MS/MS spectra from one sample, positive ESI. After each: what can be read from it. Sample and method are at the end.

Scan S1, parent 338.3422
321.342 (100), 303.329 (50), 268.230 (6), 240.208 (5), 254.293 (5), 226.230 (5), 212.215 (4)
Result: Best ion formula, uncertain: C22H44NO+. A better scan would help confirm this. tR 14.4 min.

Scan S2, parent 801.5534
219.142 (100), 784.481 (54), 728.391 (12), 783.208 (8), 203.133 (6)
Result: Best ion formula, uncertain: C48H73N4O6+. A better scan would help confirm this. Some main peaks are unassigned, so the spectrum may be mixed. tR 14.4 min.

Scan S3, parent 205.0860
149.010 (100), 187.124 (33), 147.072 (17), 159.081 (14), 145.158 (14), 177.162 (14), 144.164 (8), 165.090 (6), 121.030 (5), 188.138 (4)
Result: Best ion formula, uncertain: C12H13O3+. Some main peaks are unassigned, so the spectrum may be mixed. tR 14.4 min.

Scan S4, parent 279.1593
149.024 (100, C8H5O3+), 279.158 (10, C16H23O4+ (precursor))
Result: [M+H]+ of C16H22O4; a weak lead is Dibutyl phthalate, CCCCOC(=O)c1ccccc1C(=O)OCCCC or something close to it. tR 14.4 min.
Candidates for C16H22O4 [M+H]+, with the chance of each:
  Dibutyl phthalate, CCCCOC(=O)c1ccccc1C(=O)OCCCC 0.51
  Diisobutyl phthalate, CC(C)COC(=O)c1ccccc1C(=O)OCC(C)C 0.07
  MEHP, CCCCC(CC)COC(=O)c1ccccc1C(=O)O 0.05
  none of these 0.37

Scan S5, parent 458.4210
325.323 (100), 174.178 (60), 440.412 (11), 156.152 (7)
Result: The ion is C27H56NO4+. A better scan would help confirm this. tR 14.5 min.

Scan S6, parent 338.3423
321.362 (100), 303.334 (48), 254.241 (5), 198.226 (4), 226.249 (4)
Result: The ion is C22H44NO+. A better scan would help confirm this. Some main peaks are unassigned, so the spectrum may be mixed. tR 14.6 min.

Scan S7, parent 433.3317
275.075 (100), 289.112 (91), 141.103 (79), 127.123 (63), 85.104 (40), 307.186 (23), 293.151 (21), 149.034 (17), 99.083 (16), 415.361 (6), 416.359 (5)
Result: Best ion formula, uncertain: C27H45O4+. A better scan would help confirm this. Some main peaks are unassigned, so the spectrum may be mixed. tR 14.6 min.

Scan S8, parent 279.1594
149.024 (100, C8H5O3+)
Result: C16H23O4+; most likely C16H22O4 as [M+H]+. No structure assigned. tR 14.7 min.
Candidates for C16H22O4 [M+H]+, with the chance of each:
  Dibutyl phthalate, CCCCOC(=O)c1ccccc1C(=O)OCCCC 0.34
  Diisobutyl phthalate, CC(C)COC(=O)c1ccccc1C(=O)OCC(C)C 0.07
  Octyl hydrogen phthalate, CCCCCCCCOC(=O)c1ccccc1C(=O)O 0.07
  none of these 0.52

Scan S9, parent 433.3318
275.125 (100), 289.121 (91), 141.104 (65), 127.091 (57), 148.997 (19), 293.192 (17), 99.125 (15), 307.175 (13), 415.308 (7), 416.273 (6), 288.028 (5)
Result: Best ion formula, uncertain: C27H45O4+. A better scan would help confirm this. Some main peaks are unassigned, so the spectrum may be mixed. tR 14.7 min.

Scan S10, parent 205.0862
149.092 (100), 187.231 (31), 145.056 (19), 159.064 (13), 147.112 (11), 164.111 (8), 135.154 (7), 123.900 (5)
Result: Best ion formula, uncertain: C12H13O3+. A better scan would help confirm this. Some main peaks are unassigned, so the spectrum may be mixed. tR 14.8 min.

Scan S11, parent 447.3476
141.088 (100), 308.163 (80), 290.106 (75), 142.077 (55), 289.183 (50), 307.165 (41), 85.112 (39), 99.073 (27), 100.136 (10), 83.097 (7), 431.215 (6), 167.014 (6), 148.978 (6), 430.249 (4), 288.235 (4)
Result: Best ion formula, uncertain: C28H47O4+. A better scan would help confirm this. Some main peaks are unassigned, so the spectrum may be mixed. tR 14.8 min.

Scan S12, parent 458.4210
325.310 (100, C21H41O2+), 174.163 (36), 440.414 (10), 156.175 (5, C10H22N+)
Result: Best ion formula, uncertain: C27H56NO4+. tR 14.8 min.

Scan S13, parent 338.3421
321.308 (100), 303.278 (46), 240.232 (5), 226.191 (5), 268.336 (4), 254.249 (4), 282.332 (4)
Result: Best ion formula, uncertain: C22H44NO+. A better scan would help confirm this. Some main peaks are unassigned, so the spectrum may be mixed. tR 14.9 min.

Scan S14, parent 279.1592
149.024 (100, C8H5O3+), 279.157 (10, C16H23O4+ (precursor))
Result: C16H23O4+; most likely C16H22O4 as [M+H]+. No structure assigned. tR 15.0 min.
Candidates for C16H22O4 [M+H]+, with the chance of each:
  Dibutyl phthalate, CCCCOC(=O)c1ccccc1C(=O)OCCCC 0.34
  Diisobutyl phthalate, CC(C)COC(=O)c1ccccc1C(=O)OCC(C)C 0.05
  Octyl hydrogen phthalate, CCCCCCCCOC(=O)c1ccccc1C(=O)O 0.04
  none of these 0.57

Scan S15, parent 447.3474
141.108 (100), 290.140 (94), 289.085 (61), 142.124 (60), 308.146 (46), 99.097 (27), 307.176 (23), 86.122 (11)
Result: The ion is C28H47O4+. A better scan would help confirm this. Some main peaks are unassigned, so the spectrum may be mixed. tR 15.1 min.

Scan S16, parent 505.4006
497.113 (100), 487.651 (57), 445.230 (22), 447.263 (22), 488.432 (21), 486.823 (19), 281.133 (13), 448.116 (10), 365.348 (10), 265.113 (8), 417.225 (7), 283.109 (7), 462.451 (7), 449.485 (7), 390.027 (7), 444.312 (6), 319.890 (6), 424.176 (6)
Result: Best ion formula, uncertain: C30H53N2O4+. A better scan would help confirm this. Some main peaks are unassigned, so the spectrum may be mixed. tR 15.1 min.

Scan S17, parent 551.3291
439.204 (100, C26H32O4P+), 383.142 (30, C22H24O4P+), 495.267 (15, C30H40O4P+ (C4H8 lost))
Result: [M+H]+ of C34H47O4P; best candidate, uncertain: bis(2,4-ditert-butylphenyl) phenyl phosphate, CC(C)(C)c1ccc(OP(=O)(Oc2ccccc2)Oc2ccc(C(C)(C)C)cc2C(C)(C)C)c(C(C)(C)C)c1. Class: Organic phosphoric acids and derivatives. tR 15.1 min.
Candidates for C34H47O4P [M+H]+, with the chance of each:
  bis(2,4-ditert-butylphenyl) phenyl phosphate, CC(C)(C)c1ccc(OP(=O)(Oc2ccccc2)Oc2ccc(C(C)(C)C)cc2C(C)(C)C)c(C(C)(C)C)c1 0.55
  none of these 0.45

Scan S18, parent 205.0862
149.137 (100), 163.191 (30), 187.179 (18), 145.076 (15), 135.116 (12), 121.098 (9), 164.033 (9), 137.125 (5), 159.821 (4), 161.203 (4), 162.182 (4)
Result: Best ion formula, uncertain: C12H13O3+. A better scan would help confirm this. Some main peaks are unassigned, so the spectrum may be mixed. tR 15.2 min.

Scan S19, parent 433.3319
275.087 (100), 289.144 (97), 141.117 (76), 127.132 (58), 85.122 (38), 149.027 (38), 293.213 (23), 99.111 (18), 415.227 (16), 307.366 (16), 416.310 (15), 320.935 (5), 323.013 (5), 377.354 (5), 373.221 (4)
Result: Best ion formula, uncertain: C27H45O4+. A better scan would help confirm this. Some main peaks are unassigned, so the spectrum may be mixed. tR 15.3 min.

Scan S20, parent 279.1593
149.024 (100, C8H5O3+), 279.159 (10, C16H23O4+ (precursor))
Result: [M+H]+ of C16H22O4; a weak lead is Dibutyl phthalate, CCCCOC(=O)c1ccccc1C(=O)OCCCC or something close to it. tR 15.4 min.
Candidates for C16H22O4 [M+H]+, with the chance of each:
  Dibutyl phthalate, CCCCOC(=O)c1ccccc1C(=O)OCCCC 0.52
  Diisobutyl phthalate, CC(C)COC(=O)c1ccccc1C(=O)OCC(C)C 0.07
  Octyl hydrogen phthalate, CCCCCCCCOC(=O)c1ccccc1C(=O)O 0.05
  none of these 0.36

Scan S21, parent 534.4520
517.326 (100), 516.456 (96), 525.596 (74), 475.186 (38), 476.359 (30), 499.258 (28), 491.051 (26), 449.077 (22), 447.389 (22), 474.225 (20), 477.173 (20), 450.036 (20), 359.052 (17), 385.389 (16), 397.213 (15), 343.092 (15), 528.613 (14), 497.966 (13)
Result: Best ion formula, uncertain: C33H60NO4+. A better scan would help confirm this. Some main peaks are unassigned, so the spectrum may be mixed. tR 15.4 min.

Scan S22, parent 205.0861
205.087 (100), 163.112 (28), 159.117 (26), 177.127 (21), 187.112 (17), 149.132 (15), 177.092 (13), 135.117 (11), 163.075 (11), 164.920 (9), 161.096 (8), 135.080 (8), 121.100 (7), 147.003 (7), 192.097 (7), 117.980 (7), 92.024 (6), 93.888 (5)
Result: Best ion formula, uncertain: C12H13O3+. A better scan would help confirm this. tR 15.4 min.

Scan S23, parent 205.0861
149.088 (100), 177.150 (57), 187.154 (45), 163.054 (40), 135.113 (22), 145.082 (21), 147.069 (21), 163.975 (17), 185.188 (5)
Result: Best ion formula, uncertain: C12H13O3+. A better scan would help confirm this. Some main peaks are unassigned, so the spectrum may be mixed. tR 15.4 min.

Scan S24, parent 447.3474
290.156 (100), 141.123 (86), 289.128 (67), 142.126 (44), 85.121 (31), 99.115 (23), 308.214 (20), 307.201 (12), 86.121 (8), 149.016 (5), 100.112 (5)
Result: Best ion formula, uncertain: C28H47O4+. A better scan would help confirm this. Some main peaks are unassigned, so the spectrum may be mixed. tR 15.5 min.

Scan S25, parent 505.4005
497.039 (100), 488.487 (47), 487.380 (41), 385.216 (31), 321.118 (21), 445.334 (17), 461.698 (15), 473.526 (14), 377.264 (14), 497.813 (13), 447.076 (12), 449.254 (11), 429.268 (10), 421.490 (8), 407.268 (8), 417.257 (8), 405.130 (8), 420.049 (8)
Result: Best ion formula, uncertain: C30H53N2O4+. A better scan would help confirm this. Some main peaks are unassigned, so the spectrum may be mixed. tR 15.5 min.

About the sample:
Organism: Homo sapiens
Mass spectrometer: LTQ Velos ETD
Preparation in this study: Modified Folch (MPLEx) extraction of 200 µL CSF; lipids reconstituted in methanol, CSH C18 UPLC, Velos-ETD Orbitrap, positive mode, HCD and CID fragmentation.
Sample: clinical group: reference population (no known metabolic disease); method: lipidomics LC-MS/MS positive mode; material: cerebrospinal fluid
Project: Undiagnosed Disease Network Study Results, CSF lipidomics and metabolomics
Tags: metabolomics, lipidomics, rare disease, undiagnosed diseases, cerebrospinal fluid
Repository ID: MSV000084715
